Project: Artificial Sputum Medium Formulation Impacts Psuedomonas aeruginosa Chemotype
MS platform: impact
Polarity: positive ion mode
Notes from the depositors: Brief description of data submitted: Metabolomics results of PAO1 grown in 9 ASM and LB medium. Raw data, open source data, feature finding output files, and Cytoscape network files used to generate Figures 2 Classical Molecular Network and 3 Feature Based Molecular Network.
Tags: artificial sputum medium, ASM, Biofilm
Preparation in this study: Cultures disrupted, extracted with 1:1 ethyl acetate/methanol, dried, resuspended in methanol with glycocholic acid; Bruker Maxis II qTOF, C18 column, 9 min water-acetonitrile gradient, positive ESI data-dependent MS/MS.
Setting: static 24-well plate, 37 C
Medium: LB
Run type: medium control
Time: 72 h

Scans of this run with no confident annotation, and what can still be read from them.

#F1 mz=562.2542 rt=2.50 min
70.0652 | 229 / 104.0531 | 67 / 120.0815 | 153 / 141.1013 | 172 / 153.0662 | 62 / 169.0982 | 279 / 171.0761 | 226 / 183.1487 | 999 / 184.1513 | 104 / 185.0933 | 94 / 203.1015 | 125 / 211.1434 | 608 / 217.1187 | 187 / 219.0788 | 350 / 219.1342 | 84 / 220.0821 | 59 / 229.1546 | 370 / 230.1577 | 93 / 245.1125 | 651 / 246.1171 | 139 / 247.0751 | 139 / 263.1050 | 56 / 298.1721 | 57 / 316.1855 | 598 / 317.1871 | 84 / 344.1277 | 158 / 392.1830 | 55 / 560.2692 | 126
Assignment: Small ions: 120.0815 C8H10N+, 70.0652 C4H8N+. Formula: undetermined. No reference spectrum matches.

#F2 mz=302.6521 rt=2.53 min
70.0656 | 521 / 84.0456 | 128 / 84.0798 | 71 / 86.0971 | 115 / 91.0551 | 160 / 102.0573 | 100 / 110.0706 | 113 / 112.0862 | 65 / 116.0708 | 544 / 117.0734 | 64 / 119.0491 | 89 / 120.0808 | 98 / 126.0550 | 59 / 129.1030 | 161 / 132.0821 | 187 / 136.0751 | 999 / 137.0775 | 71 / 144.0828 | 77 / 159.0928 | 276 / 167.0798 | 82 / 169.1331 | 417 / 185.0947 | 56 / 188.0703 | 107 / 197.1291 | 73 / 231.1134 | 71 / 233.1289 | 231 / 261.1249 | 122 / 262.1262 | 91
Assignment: Small ions: 91.0551 C7H7+, 86.0971 C5H12N+, 84.0798 C5H10N+, 70.0656 C4H8N+. Formula: undetermined. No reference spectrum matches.

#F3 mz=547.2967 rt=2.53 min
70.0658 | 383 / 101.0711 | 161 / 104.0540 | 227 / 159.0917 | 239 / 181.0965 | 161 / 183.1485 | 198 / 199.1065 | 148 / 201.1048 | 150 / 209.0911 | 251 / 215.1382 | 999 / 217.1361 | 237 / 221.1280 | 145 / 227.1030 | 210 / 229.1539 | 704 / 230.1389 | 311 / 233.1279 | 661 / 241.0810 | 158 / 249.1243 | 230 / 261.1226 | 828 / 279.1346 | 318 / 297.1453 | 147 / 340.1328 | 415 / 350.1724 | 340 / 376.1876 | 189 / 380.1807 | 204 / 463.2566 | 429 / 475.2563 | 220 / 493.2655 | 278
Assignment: Losses from the precursor: 3 H2O to 493.2655. Small ions: 101.0711 C4H9N2O+, 70.0658 C4H8N+. Formula: undetermined. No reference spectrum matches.

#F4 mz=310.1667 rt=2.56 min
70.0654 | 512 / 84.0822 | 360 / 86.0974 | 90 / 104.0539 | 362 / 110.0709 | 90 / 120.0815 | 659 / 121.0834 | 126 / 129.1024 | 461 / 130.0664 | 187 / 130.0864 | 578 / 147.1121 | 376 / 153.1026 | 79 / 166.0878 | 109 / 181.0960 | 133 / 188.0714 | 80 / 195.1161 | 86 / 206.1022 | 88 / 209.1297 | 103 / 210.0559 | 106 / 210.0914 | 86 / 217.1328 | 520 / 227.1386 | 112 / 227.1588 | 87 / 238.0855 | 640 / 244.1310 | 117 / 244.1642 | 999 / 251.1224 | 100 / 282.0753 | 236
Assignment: Small ions: 153.1026 C8H13N2O+, 120.0815 C8H10N+, 86.0974 C5H12N+, 70.0654 C4H8N+. Formula: undetermined. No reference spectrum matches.

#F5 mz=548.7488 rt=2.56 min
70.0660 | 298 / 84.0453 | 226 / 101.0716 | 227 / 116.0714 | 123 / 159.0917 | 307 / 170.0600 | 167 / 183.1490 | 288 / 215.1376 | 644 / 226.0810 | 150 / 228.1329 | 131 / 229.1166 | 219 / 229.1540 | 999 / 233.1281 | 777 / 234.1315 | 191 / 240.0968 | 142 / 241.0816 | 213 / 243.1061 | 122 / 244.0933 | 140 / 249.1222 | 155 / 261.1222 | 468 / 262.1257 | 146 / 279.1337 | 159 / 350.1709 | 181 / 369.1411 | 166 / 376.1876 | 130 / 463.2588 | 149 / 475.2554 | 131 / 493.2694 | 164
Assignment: Small ions: 116.0714 C5H10NO2+, 101.0716 C4H9N2O+, 84.0453 C4H6NO+, 70.0660 C4H8N+. Formula: undetermined. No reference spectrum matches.

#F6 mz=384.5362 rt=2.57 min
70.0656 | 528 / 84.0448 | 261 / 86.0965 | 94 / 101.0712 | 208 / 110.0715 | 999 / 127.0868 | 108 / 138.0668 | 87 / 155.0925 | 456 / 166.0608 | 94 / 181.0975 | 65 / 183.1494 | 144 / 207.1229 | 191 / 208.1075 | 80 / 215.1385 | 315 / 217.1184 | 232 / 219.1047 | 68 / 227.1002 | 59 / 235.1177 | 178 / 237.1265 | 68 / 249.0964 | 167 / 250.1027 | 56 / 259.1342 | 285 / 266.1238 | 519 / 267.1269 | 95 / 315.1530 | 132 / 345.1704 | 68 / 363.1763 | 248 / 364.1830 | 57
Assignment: Small ions: 101.0712 C4H9N2O+, 86.0965 C5H12N+, 84.0448 C4H6NO+, 70.0656 C4H8N+. Formula: undetermined. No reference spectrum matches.

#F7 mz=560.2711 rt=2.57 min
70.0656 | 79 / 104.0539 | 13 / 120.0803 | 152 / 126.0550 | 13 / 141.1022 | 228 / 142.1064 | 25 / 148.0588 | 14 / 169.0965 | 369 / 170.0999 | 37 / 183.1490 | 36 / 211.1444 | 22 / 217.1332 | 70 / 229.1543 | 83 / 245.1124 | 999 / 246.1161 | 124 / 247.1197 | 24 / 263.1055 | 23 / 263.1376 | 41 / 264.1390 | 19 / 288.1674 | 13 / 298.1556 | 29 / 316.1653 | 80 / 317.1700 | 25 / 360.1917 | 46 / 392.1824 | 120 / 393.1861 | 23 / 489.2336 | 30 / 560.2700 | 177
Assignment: [M+H]+ of C27H37N5O8; probably CC(N)C(=O)N1CCCC1C(=O)NC(Cc1ccccc1)C(=O)N1CCCC1C(=O)NC(CCC(=O)O)C(=O)O or a near isomer. Likely class: Polypeptides. Estimated probability 0.77.
Ranked candidates for C27H37N5O8 [M+H]+: CC(N)C(=O)N1CCCC1C(=O)NC(Cc1ccccc1)C(=O)N1CCCC1C(=O)NC(CCC(=O)O)C(=O)O (77%); not listed (23%)
Assigned peaks: m/z 560.2700 C27H38N5O8+ (precursor); m/z 360.1917 C19H26N3O4+; m/z 316.1653 C17H22N3O3+; m/z 263.1376 C14H19N2O3+; m/z 245.1124 C10H17N2O5+; m/z 229.1543 C11H21N2O3+; m/z 217.1332 C13H17N2O+; m/z 169.0965 C8H13N2O2+; m/z 141.1022 C7H13N2O+; m/z 120.0803 C8H10N+; m/z 70.0656 C4H8N+

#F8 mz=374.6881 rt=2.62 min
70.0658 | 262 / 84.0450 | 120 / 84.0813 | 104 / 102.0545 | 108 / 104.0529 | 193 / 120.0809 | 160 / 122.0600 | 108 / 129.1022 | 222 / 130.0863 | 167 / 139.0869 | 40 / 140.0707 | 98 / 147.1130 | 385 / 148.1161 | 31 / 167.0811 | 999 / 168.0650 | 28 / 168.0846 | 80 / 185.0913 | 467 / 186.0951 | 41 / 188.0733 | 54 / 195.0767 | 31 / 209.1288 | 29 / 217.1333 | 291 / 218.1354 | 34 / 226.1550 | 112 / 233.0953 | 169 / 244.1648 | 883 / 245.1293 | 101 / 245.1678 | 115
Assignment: Small ions: 120.0809 C8H10N+, 102.0545 C4H8NO2+, 84.0813 C5H10N+, 84.0450 C4H6NO+, 70.0658 C4H8N+. Formula: undetermined. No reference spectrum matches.

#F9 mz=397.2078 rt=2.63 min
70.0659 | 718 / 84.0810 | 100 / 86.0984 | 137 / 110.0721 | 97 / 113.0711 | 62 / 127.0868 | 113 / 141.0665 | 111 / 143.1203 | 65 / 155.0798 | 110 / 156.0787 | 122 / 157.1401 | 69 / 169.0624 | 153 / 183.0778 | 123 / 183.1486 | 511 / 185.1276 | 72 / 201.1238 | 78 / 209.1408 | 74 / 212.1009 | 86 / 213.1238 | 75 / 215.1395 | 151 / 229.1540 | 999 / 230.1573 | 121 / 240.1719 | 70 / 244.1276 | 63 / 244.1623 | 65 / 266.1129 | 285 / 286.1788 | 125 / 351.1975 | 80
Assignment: Ion C18H29N4O6+, likely [M+H]+ of C18H28N4O6; structure open. Likely class: Polypeptides. Estimated probability 0.89.
Ranked candidates for C18H28N4O6 [M+H]+: CCC(C)C(NC(=O)C1CCCN1C(=O)CNC(=O)C1CCC(=O)N1)C(=O)O (in silico) (8%); CC(C)CC(NC(=O)C1CCCN1C(=O)CNC(=O)C1CCC(=O)N1)C(=O)O (in silico) (4%); not listed (88%)
Assigned peaks: m/z 266.1129 C12H16N3O4+; m/z 244.1276 C10H18N3O4+; m/z 229.1540 C11H21N2O3+; m/z 215.1395 C10H19N2O3+; m/z 213.1238 C10H17N2O3+; m/z 212.1009 C9H14N3O3+; m/z 201.1238 C9H17N2O3+; m/z 185.1276 C9H17N2O2+; m/z 183.1486 C10H19N2O+; m/z 155.0798 C7H11N2O2+; m/z 141.0665 C6H9N2O2+; m/z 127.0868 C6H11N2O+; m/z 113.0711 C5H9N2O+; m/z 84.0810 C5H10N+; m/z 70.0659 C4H8N+

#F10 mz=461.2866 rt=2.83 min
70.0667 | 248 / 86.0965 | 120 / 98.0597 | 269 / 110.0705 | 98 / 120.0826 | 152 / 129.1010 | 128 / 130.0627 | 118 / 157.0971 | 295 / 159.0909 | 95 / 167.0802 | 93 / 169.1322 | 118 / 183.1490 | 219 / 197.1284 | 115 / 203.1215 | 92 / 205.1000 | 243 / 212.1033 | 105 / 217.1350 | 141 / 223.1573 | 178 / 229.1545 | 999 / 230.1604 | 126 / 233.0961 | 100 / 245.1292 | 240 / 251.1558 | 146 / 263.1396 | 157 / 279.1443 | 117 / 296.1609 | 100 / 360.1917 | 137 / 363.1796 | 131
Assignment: Small ions: 86.0965 C5H12N+. Formula: undetermined. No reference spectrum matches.

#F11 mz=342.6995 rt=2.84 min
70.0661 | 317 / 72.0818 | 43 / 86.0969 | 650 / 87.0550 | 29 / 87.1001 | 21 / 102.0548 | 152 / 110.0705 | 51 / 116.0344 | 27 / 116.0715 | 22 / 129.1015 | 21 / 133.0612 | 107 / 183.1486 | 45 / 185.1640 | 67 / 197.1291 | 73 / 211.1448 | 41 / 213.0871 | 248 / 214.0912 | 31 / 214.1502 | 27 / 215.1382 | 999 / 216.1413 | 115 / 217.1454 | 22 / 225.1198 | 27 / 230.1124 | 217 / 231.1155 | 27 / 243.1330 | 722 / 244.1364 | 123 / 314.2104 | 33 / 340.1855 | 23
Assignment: Small ions: 102.0548 C4H8NO2+, 86.0969 C5H12N+, 70.0661 C4H8N+. Formula: undetermined. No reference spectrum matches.

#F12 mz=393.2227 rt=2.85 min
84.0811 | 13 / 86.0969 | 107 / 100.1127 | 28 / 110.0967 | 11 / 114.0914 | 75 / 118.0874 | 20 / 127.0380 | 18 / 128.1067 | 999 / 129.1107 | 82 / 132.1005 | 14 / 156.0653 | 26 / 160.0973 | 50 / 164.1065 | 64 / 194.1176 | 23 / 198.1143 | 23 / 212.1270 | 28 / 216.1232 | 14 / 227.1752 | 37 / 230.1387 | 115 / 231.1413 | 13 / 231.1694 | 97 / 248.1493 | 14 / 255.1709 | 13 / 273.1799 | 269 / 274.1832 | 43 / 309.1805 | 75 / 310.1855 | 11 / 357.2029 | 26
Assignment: Ion C17H33N2O8+, likely [M+H]+ of C17H32N2O8; structure open. Likely class: Carboxylic acids and derivatives. Estimated probability 0.85.
Assigned peaks: m/z 309.1805 C16H25N2O4+ (loss of CH8O4); m/z 273.1799 C13H25N2O4+; m/z 231.1694 C11H23N2O3+; m/z 230.1387 C11H20NO4+; m/z 164.1065 C10H14NO+; m/z 160.0973 C7H14NO3+; m/z 128.1067 C7H14NO+; m/z 114.0914 C6H12NO+; m/z 86.0969 C5H12N+

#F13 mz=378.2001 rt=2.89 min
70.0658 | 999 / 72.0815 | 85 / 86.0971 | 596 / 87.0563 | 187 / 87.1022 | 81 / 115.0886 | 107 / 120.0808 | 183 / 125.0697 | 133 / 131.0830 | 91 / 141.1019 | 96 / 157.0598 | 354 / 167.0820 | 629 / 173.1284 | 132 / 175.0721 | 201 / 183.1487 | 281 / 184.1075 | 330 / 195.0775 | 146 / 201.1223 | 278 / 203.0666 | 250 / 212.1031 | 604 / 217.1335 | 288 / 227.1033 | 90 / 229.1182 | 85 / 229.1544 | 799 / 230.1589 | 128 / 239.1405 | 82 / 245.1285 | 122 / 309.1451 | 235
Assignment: Ion formula probably C19H28N3O5+. The call may need more than this one scan. Estimated probability 0.55.
Ranked candidates for C19H27N3O5 [M+H]+: Tyr-Pro-Val, CC(C)C(NC(=O)C1CCCN1C(=O)C(N)Cc1ccc(O)cc1)C(=O)O (33%); not listed (67%)
Assigned peaks: m/z 309.1451 C15H21N2O5+ (loss of C4H7N); m/z 245.1285 C14H17N2O2+; m/z 229.1544 C11H21N2O3+; m/z 229.1182 C10H17N2O4+; m/z 227.1033 C10H15N2O4+; m/z 217.1335 C13H17N2O+; m/z 212.1031 C9H14N3O3+; m/z 203.0666 C7H11N2O5+; m/z 201.1223 C9H17N2O3+; m/z 195.0775 C9H11N2O3+; m/z 184.1075 C8H14N3O2+; m/z 183.1487 C10H19N2O+; m/z 175.0721 C6H11N2O4+; m/z 173.1284 C8H17N2O2+; m/z 167.0820 C8H11N2O2+; m/z 157.0598 C6H9N2O3+; m/z 141.1019 C7H13N2O+; m/z 125.0697 C6H9N2O+; m/z 120.0808 C8H10N+; m/z 87.0563 C3H7N2O+; m/z 86.0971 C5H12N+; m/z 72.0815 C4H10N+; m/z 70.0658 C4H8N+

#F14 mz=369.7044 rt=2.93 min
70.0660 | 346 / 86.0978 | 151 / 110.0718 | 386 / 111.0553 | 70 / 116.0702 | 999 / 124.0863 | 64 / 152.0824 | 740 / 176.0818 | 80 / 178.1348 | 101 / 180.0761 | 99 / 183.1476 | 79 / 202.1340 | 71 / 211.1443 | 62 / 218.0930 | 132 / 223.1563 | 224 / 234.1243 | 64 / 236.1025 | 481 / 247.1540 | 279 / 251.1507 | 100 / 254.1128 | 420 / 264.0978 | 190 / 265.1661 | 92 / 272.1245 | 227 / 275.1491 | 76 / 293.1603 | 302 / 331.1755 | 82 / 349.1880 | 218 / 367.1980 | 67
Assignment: Small ions: 116.0702 C5H10NO2+, 111.0553 C5H7N2O+, 70.0660 C4H8N+. Formula: undetermined. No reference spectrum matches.

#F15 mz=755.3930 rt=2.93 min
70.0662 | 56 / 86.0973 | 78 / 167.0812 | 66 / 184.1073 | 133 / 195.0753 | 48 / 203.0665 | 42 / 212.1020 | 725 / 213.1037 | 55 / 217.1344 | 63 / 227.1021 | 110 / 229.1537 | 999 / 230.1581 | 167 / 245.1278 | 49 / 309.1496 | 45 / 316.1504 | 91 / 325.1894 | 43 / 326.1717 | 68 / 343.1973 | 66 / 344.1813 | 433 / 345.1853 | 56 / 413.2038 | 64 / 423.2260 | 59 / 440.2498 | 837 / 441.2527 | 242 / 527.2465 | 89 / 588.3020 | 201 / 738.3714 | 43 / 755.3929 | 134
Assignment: Ion C33H55N8O12+, likely [M+H]+ of C33H54N8O12; structure open. Estimated probability 0.78.
Assigned peaks: m/z 755.3929 C33H55N8O12+ (precursor); m/z 245.1278 C14H17N2O2+; m/z 229.1537 C11H21N2O3+; m/z 217.1344 C13H17N2O+; m/z 212.1020 C9H14N3O3+; m/z 195.0753 C9H11N2O3+; m/z 184.1073 C8H14N3O2+; m/z 167.0812 C8H11N2O2+; m/z 86.0973 C5H12N+; m/z 70.0662 C4H8N+

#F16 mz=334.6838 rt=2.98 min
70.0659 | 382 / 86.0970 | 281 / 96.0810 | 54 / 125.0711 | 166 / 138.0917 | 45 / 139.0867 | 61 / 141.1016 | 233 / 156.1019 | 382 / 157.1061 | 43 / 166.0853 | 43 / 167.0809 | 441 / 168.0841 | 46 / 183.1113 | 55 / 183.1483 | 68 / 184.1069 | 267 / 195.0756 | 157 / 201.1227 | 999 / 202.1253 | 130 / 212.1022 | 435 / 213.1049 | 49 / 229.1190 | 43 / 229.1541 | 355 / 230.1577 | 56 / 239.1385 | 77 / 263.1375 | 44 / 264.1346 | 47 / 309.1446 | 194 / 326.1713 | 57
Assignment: Small ions: 96.0810 C6H10N+, 86.0970 C5H12N+, 70.0659 C4H8N+. Formula: undetermined. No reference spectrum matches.

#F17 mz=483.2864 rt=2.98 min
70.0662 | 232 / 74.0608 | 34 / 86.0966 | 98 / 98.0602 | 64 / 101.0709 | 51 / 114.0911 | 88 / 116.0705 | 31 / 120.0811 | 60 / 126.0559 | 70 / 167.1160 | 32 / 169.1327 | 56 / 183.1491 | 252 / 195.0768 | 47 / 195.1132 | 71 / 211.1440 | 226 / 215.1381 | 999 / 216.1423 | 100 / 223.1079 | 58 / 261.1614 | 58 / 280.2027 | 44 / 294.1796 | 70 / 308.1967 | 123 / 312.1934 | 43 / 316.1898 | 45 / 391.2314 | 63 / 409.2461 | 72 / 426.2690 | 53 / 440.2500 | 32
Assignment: Small ions: 126.0559 C6H8NO2+, 120.0811 C8H10N+, 101.0709 C4H9N2O+, 86.0966 C5H12N+, 70.0662 C4H8N+. Tentative formulas, best first: C25H43N2O5S+, score 0.08; C28H39N2O5+, score 0.08. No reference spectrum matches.

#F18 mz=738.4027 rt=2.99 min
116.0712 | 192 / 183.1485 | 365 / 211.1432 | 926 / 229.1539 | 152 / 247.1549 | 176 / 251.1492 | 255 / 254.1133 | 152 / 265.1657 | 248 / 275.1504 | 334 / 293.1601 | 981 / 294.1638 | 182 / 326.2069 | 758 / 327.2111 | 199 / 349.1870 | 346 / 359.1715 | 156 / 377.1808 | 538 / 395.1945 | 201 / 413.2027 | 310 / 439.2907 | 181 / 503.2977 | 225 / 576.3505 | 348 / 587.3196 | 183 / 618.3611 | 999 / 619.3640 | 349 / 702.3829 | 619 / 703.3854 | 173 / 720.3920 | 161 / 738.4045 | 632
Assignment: Ion C34H56N7O11+, likely [M+H]+ of C34H55N7O11; structure open. Estimated probability 0.78.
Assigned peaks: m/z 738.4045 C34H56N7O11+ (precursor); m/z 720.3920 C34H54N7O10+ (loss of H2O); m/z 702.3829 C34H52N7O9+ (loss of 2 H2O); m/z 229.1539 C11H21N2O3+; m/z 211.1432 C11H19N2O2+; m/z 183.1485 C10H19N2O+; m/z 116.0712 C5H10NO2+

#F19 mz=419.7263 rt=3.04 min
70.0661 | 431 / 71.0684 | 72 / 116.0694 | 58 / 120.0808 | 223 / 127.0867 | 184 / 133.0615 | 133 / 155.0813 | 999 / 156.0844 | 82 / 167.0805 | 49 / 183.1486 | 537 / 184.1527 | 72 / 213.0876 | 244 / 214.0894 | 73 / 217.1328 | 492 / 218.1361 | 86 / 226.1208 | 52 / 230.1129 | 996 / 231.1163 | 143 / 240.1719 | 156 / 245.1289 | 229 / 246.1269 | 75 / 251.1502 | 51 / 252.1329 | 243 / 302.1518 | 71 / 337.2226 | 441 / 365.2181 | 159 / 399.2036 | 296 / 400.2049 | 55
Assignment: Small ions: 120.0808 C8H10N+, 116.0694 C5H10NO2+, 70.0661 C4H8N+. Formula: undetermined. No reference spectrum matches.
